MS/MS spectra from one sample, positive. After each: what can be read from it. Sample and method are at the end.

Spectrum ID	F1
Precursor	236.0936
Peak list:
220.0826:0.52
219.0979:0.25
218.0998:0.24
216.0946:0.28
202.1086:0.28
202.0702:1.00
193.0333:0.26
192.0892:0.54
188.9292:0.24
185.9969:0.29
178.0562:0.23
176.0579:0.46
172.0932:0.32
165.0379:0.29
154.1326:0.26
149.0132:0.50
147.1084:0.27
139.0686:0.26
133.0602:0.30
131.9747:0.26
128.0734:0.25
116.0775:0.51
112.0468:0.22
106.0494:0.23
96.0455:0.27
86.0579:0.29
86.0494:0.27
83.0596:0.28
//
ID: Small ions: 106.0494 C3H8NO3+. Formula: undetermined. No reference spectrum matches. RT = 41 s

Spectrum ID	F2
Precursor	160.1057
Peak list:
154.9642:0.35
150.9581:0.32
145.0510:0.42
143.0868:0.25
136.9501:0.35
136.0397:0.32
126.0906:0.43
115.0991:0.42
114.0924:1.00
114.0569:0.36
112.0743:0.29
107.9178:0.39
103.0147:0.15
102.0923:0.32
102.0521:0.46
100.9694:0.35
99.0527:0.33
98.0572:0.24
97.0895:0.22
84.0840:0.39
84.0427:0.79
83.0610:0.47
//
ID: Formula: undetermined. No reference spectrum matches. RT = 65 s

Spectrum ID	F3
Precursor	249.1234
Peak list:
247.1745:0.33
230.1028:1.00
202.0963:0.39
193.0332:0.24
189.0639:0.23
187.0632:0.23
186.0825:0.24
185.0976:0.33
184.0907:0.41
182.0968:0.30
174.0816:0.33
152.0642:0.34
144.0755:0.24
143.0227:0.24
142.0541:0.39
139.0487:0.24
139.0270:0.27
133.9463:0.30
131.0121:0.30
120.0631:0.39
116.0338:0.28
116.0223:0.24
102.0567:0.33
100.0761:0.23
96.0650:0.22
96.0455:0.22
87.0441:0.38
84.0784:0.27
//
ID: Small ions: 116.0338 C4H6NO3+, 102.0567 C4H8NO2+, 87.0441 C4H7O2+. Formula: undetermined. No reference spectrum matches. RT = 66 s

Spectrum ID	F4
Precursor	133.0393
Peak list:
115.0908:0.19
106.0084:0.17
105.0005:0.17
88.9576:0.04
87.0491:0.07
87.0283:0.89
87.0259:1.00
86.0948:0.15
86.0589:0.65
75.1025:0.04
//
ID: Formula: undetermined. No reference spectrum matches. RT = 81 s

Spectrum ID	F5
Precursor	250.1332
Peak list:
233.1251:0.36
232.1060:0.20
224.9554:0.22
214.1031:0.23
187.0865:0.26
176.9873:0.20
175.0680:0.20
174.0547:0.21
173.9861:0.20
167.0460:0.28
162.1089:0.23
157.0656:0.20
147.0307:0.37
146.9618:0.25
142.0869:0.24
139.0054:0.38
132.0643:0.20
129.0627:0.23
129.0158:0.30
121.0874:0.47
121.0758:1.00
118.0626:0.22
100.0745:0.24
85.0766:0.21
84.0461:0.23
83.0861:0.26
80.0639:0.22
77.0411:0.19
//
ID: Losses from the precursor: C5H7NO3 to 121.0874. Small ions: 85.0766 C4H9N2+, 84.0461 C4H6NO+, 83.0861 C6H11+. Formula: undetermined. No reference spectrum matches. RT = 101 s

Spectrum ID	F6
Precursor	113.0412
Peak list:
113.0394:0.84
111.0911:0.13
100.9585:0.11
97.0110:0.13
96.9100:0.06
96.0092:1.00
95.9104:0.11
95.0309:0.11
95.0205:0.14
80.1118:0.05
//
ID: Losses from the precursor: H2O to 95.0309. Formula: undetermined. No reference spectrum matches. RT = 150 s

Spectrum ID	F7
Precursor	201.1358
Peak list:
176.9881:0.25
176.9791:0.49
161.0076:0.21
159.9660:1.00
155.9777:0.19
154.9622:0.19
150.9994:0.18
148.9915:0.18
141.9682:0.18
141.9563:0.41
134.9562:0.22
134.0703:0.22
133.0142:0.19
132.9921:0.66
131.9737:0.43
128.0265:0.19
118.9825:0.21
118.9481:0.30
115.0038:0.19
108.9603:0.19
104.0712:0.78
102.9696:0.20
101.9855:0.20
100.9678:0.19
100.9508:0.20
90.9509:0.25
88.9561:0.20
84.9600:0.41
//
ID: Small ions: 104.0712 C4H10NO2+. Formula: undetermined. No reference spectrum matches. RT = 162 s

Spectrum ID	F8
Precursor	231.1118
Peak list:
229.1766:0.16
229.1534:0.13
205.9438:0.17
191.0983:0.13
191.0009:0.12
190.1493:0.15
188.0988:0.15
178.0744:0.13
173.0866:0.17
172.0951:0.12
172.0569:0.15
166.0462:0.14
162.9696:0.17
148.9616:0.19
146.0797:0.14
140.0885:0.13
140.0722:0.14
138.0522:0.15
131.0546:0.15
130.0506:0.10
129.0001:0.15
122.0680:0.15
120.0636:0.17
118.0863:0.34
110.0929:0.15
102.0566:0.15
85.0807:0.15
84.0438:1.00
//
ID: Small ions: 102.0566 C4H8NO2+. Formula: undetermined. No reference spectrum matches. RT = 165 s

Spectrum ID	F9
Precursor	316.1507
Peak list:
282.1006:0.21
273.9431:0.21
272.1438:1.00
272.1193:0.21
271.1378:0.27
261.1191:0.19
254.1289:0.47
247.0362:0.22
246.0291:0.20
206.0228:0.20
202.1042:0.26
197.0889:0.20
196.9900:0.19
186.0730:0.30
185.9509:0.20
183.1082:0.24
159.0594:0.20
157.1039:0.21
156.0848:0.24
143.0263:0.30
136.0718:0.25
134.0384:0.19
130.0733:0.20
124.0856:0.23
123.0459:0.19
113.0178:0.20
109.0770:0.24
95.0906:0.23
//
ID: Small ions: 109.0770 C6H9N2+. Formula: undetermined. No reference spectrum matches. RT = 169 s

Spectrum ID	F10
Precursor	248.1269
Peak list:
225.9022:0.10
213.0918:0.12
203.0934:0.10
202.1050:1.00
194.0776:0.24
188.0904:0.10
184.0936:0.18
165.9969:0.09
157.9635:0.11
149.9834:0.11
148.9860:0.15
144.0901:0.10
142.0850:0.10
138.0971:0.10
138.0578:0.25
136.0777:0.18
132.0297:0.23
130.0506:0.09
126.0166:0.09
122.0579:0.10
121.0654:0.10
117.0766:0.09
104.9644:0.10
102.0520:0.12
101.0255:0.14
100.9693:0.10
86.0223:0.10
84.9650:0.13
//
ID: Small ions: 86.0223 C3H4NO2+. Formula: undetermined. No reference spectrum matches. RT = 182 s

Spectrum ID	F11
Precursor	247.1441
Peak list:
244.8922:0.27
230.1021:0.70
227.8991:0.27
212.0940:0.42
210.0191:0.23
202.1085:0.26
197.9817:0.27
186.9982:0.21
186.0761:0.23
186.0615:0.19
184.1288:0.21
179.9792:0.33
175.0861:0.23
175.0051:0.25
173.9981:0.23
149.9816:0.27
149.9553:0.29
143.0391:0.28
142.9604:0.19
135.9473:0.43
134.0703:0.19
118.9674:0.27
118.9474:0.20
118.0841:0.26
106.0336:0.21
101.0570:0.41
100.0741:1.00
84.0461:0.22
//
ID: Small ions: 84.0461 C4H6NO+. Formula: undetermined. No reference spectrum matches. RT = 218 s

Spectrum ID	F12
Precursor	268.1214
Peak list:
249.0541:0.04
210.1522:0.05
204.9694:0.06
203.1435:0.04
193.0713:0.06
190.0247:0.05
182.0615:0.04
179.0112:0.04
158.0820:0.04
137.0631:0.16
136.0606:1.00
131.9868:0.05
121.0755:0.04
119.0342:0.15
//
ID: Tentative formulas, best first: C13H18NO5+ (57% of fragment height). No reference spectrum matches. RT = 258 s

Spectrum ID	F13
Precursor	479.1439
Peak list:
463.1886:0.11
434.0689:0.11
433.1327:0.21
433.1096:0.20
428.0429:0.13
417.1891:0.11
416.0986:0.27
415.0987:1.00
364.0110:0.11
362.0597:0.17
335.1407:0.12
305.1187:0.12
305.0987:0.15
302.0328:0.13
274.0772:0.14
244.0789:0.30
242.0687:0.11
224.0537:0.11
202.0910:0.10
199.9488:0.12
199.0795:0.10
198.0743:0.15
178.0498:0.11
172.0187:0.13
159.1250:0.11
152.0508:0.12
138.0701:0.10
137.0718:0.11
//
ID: Losses from the precursor: CH2O2 to 433.1327. Formula: undetermined. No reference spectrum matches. RT = 277 s

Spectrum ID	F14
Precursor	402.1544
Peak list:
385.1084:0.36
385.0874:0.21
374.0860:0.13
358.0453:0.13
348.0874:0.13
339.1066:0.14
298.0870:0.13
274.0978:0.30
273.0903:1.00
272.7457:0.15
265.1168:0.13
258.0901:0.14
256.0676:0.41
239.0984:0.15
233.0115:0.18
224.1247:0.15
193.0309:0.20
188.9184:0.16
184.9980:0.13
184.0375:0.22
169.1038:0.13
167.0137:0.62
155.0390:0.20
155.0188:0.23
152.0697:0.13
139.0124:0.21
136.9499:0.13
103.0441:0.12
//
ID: Small ions: 139.0124 C5H3N2O3+. Tentative formulas, best first: C16H24N3O9+ (78% of fragment height). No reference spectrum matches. RT = 303 s

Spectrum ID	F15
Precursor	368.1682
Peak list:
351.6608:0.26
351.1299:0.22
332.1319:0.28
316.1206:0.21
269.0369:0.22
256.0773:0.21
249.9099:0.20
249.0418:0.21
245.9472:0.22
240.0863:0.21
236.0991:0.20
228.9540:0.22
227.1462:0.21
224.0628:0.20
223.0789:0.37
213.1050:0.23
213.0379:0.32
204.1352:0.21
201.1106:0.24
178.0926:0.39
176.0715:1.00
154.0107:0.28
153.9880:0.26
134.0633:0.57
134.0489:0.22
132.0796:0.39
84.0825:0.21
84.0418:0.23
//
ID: Losses from the precursor: C2H8NO4P to 227.1462. Small ions: 84.0825 C5H10N+. Formula: undetermined. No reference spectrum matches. RT = 344 s

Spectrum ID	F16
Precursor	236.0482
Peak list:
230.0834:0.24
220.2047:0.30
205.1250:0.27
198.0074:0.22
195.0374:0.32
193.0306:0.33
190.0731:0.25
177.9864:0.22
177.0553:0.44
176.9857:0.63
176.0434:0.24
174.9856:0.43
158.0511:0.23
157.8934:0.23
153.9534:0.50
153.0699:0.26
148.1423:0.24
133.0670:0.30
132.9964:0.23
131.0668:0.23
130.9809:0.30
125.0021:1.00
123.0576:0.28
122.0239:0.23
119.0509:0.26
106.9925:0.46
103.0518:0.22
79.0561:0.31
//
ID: Small ions: 79.0561 C6H7+. Formula: undetermined. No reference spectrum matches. RT = 354 s

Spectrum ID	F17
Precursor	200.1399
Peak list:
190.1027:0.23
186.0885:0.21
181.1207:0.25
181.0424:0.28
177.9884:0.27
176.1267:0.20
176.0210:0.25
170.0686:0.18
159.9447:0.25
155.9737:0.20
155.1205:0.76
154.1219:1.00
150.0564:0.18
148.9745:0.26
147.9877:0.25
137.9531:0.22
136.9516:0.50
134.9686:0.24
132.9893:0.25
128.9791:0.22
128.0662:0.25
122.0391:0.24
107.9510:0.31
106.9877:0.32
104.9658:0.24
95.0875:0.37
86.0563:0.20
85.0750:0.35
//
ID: Small ions: 95.0875 C7H11+, 85.0750 C4H9N2+. Formula: undetermined. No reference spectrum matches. RT = 377 s

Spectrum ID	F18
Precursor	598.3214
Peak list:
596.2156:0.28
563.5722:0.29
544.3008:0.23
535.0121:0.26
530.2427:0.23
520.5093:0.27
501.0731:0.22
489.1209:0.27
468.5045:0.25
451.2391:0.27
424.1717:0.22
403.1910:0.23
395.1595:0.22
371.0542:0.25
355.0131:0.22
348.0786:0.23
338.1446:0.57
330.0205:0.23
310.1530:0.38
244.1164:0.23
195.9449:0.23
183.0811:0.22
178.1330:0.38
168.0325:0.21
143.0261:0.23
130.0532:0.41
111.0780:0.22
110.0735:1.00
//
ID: Tentative formulas, best first: C29H50N3O6P2+ (72% of fragment height). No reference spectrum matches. RT = 381 s

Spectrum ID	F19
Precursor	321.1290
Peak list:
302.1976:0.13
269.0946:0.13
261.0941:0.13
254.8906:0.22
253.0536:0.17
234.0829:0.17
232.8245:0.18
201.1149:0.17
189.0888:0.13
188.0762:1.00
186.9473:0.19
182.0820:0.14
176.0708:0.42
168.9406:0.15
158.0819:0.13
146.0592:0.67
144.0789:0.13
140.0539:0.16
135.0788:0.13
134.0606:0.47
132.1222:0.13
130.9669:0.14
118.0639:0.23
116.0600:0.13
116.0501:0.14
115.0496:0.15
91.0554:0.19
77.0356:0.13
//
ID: Tentative formulas, best first: C16H21N2O3S+ (78% of fragment height). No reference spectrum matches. RT = 381 s
